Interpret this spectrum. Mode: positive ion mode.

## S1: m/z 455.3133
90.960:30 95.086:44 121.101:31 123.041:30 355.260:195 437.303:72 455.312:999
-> Tentative composition C27H44NaO4+. A better scan would help confirm this. Elutes at 7.2 min.
Chance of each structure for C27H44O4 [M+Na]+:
CC=C(C)C(=O)OC1CC(C)(C)C2CC=C(C)C(CCCC(C)CC(=O)OC)C2(C)C1 (in silico) (7%)
CC=C(C)C(=O)OC1CC(C)(C)C2CC=C(C)C(CCC(C)CC(=O)OCC)C2(C)C1 (in silico) (3%)
none of these (90%)
Assigned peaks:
95.086 C7H11+
121.101 C9H13+
123.041 C5H8NaO2+
355.260 C22H36NaO2+
437.303 C27H42NaO3+ (loss of H2O)
455.312 C27H44NaO4+ (precursor)

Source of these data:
Organism or sample type: Rattus norvegicus
Acquired on: Q Exactive
Study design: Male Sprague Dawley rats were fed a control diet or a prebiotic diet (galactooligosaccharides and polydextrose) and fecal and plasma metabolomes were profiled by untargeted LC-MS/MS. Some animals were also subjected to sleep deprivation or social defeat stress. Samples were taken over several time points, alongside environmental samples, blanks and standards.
Strain: Sprague Dawley
Treatment: prebiotic diet (GOS and polydextrose)
Material: feces
Extract: methanol-water methanol-water (1:1)
Method: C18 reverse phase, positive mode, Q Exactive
Time: time point 2
Latitude and longitude as deposited: 42.06 N, 87.67 W
Project: ONR Primary - Stool and Plasma
Keywords: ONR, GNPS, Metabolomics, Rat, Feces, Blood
